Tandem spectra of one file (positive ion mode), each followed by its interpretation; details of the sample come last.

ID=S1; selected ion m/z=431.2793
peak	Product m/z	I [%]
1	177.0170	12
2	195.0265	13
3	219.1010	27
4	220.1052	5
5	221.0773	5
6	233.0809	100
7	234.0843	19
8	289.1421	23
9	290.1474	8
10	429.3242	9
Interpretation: C26H39O5+; most likely C26H38O5 as [M+H]+. No structure assigned. This scan alone may not settle the call. Observed at 7.9 min.
Chance of each structure for C26H38O5 [M+H]+: Lupulone C, CC(C)=CCC1(CC=C(C)C)C(=O)C(C(=O)CC(C)C)=C2OC(C(C)(C)O)CC2=C1O, p=0.28; CCC(C)C(=O)C1=C(O)C(CC=C(C)C)=C2OC(C(C)(C)O)CC2(CC=C(C)C)C1=O (in silico), p=0.06; CCC(C)C(=O)C1=C2OC(C(C)(C)O)CC2=C(O)C(CC=C(C)C)(CC=C(C)C)C1=O, p=0.05; other, p=0.61
Peaks: 177.0170 C9H5O4+; 219.1010 C13H15O3+; 233.0809 C13H13O4+ loss of C13H26O; 289.1421 C17H21O4+ loss of C9H18O

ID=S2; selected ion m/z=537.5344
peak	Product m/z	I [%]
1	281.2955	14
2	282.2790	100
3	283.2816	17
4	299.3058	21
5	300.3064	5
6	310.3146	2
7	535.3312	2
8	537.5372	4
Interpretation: [M+H]+ of C34H68N2O2; a weak lead is N-[2-(hexadecanoylamino)ethyl]hexadecanamide, CCCCCCCCCCCCCCCC(=O)NCCNC(=O)CCCCCCCCCCCCCCC or something close to it. Class: Fatty Acyls. Observed at 12.0 min.
Chance of each structure for C34H68N2O2 [M+H]+: N-[2-(hexadecanoylamino)ethyl]hexadecanamide, CCCCCCCCCCCCCCCC(=O)NCCNC(=O)CCCCCCCCCCCCCCC, p=0.68; other, p=0.32
Peaks: 281.2955 C18H37N2+; 282.2790 C18H36NO+; 299.3058 C18H39N2O+; 537.5372 C34H69N2O2+ (precursor)

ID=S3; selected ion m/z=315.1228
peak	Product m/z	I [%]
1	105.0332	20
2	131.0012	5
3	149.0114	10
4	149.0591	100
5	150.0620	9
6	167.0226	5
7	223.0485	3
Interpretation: Tentatively Diethylene glycol dibenzoate, O=C(OCCOCCOC(=O)c1ccccc1)c1ccccc1 (C18H18O5, [M+H]+). Observed at 6.6 min.
Chance of each structure for C18H18O5 [M+H]+: Diethylene glycol dibenzoate, O=C(OCCOCCOC(=O)c1ccccc1)c1ccccc1, p=0.69; other, p=0.31
Peaks: 105.0332 C7H5O+; 149.0591 C9H9O2+ loss of C9H10O3

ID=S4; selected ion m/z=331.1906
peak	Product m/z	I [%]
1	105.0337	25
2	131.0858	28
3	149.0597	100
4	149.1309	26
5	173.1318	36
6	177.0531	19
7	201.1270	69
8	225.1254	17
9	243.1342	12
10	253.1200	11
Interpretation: C20H27O4+; most likely C20H26O4 as [M+H]+. No structure assigned. Observed at 6.7 min.
Peaks: 105.0337 C7H5O+; 131.0858 C10H11+; 149.0597 C9H9O2+ loss of C11H18O2; 173.1318 C13H17+ loss of C7H10O4; 201.1270 C14H17O+ loss of C6H10O3

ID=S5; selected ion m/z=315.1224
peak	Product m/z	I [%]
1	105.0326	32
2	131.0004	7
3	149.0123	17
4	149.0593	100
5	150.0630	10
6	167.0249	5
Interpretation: Tentatively Diethylene glycol dibenzoate, O=C(OCCOCCOC(=O)c1ccccc1)c1ccccc1 (C18H18O5, [M+H]+). Observed at 6.4 min.
Chance of each structure for C18H18O5 [M+H]+: Diethylene glycol dibenzoate, O=C(OCCOCCOC(=O)c1ccccc1)c1ccccc1, p=0.69; other, p=0.31
Peaks: 105.0326 C7H5O+; 149.0593 C9H9O2+ loss of C9H10O3

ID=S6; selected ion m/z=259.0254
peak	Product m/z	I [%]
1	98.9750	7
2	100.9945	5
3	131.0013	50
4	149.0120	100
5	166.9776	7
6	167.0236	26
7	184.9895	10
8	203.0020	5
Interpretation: Reads as metal adduct ion. Observed at 7.2 min.

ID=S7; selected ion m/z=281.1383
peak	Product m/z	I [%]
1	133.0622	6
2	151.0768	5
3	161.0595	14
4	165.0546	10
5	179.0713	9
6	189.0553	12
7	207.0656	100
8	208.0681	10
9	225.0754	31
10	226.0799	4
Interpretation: Precursor loses C4H8 to 225.0754. Formula candidates: C15H21O5+ (46% of fragment height). If right, neutral C15H20O5, [M+H]+. If C15H21O5+: fragment formulas: 225.0754 C11H13O5+, 207.0656 C11H11O4+, 165.0546 C9H9O3+, 161.0595 C10H9O2+. Observed at 7.7 min.

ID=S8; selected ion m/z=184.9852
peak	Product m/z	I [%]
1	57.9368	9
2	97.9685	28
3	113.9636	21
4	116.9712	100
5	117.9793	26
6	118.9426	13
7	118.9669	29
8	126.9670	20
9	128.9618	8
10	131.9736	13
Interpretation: Reads as inorganic or metal-containing ion. Observed at 13.3 min.

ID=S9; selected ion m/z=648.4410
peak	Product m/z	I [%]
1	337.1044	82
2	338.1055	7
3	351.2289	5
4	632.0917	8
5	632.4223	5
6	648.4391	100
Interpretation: Formula candidates: C35H63NNaO8+ (85% of fragment height). Observed at 11.4 min.

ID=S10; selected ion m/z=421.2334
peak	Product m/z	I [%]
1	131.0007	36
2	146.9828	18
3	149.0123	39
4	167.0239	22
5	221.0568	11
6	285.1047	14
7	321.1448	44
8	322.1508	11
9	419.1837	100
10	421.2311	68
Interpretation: Composition C18H39NaO7P+; not identified further. This scan alone may not settle the call. Observed at 7.3 min.

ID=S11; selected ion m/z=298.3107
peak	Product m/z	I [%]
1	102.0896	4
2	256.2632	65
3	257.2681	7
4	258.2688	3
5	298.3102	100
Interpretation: C19H40NO+; most likely C19H39NO as [M+H]+. No structure assigned. Observed at 9.3 min.
Peaks: 256.2632 C16H34NO+ loss of C3H6; 298.3102 C19H40NO+ (precursor)

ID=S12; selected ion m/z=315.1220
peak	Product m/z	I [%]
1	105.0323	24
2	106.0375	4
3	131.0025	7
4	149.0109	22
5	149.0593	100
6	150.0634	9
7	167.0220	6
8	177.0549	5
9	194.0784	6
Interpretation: Tentatively Diethylene glycol dibenzoate, O=C(OCCOCCOC(=O)c1ccccc1)c1ccccc1 (C18H18O5, [M+H]+). Observed at 6.4 min.
Chance of each structure for C18H18O5 [M+H]+: Diethylene glycol dibenzoate, O=C(OCCOCCOC(=O)c1ccccc1)c1ccccc1, p=0.69; other, p=0.31
Peaks: 105.0323 C7H5O+; 149.0593 C9H9O2+ loss of C9H10O3; 177.0549 C10H9O3+ loss of C8H10O2

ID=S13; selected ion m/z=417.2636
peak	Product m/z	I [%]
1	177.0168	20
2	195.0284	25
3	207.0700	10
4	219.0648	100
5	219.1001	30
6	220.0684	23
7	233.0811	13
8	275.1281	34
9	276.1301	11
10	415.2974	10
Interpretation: C25H37O5+; most likely C25H36O5 as [M+H]+. No structure assigned. Observed at 7.4 min.
Peaks: 177.0168 C9H5O4+; 195.0284 C9H7O5+; 219.0648 C12H11O4+ loss of C13H26O; 219.1001 C13H15O3+ loss of C12H22O2; 233.0811 C13H13O4+ loss of C12H24O; 275.1281 C16H19O4+ loss of C9H18O

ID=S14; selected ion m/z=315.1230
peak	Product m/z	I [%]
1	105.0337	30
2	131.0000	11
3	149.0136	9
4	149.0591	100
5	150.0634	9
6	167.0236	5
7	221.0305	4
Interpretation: Tentatively Diethylene glycol dibenzoate, O=C(OCCOCCOC(=O)c1ccccc1)c1ccccc1 (C18H18O5, [M+H]+). Observed at 6.4 min.
Chance of each structure for C18H18O5 [M+H]+: Diethylene glycol dibenzoate, O=C(OCCOCCOC(=O)c1ccccc1)c1ccccc1, p=0.69; other, p=0.31
Peaks: 105.0337 C7H5O+; 149.0591 C9H9O2+ loss of C9H10O3

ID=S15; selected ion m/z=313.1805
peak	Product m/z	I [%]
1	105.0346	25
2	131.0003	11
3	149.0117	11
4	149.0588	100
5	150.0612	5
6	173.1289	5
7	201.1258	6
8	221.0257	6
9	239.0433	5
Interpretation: Composition C20H25O3+; not identified further. This scan alone may not settle the call. Observed at 6.7 min.
Peaks: 149.0588 C9H9O2+ loss of C11H16O

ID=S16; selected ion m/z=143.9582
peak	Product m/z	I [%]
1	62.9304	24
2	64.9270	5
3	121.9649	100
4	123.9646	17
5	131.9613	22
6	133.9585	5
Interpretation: Reads as inorganic or metal-containing ion. Observed at 12.8 min.

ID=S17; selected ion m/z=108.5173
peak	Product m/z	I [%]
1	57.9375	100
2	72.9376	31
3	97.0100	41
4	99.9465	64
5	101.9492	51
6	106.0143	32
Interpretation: Reads as inorganic or metal-containing ion. This scan alone may not settle the call. Observed at 13.2 min.

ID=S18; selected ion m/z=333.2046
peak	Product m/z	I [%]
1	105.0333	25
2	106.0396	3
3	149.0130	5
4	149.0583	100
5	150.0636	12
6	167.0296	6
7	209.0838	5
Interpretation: Composition C20H29O4+; not identified further. This scan alone may not settle the call. Observed at 6.1 min.

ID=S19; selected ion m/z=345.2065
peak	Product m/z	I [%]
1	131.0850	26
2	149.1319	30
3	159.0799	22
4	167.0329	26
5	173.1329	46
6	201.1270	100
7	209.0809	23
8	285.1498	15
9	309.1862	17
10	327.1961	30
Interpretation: C21H29O4+; most likely C21H28O4 as [M+H]+. No structure assigned. Observed at 7.0 min.
Peaks: 131.0850 C10H11+; 149.1319 C11H17+ loss of C10H12O4; 159.0799 C11H11O+ loss of C10H18O3; 167.0329 C8H7O4+ loss of C13H22; 173.1329 C13H17+ loss of C8H12O4; 201.1270 C14H17O+ loss of C7H12O3; 209.0809 C11H13O4+ loss of C10H16; 327.1961 C21H27O3+ loss of H2O

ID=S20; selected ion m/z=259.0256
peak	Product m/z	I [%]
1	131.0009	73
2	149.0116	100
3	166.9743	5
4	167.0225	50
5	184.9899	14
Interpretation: Reads as metal adduct ion. Observed at 7.6 min.

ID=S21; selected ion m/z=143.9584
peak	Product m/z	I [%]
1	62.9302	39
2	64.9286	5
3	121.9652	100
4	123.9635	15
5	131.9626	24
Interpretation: Reads as inorganic or metal-containing ion. Observed at 12.9 min.

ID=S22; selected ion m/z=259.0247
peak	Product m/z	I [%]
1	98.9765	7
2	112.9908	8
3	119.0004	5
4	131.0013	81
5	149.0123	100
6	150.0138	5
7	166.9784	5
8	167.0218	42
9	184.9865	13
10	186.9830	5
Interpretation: Reads as metal adduct ion. Observed at 7.4 min.

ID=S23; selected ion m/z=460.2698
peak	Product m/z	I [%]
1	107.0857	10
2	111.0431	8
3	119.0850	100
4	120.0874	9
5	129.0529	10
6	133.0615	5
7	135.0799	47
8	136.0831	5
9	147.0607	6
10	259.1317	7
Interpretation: Fragments with one fitting formula: 135.0799 C9H11O+, 119.0850 C9H11+, 107.0857 C8H11+. Observed at 6.3 min.

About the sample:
Source given for the study: food fermentation metagenome
Acquired on: maXis
Preparation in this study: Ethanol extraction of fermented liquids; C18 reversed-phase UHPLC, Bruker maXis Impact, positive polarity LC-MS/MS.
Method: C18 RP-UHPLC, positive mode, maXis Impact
Food ontology: beer
Extract: ethanol
Setting: beverage
Material: Beer
Study: GFOP - Food - Plate3 fermentedLQ
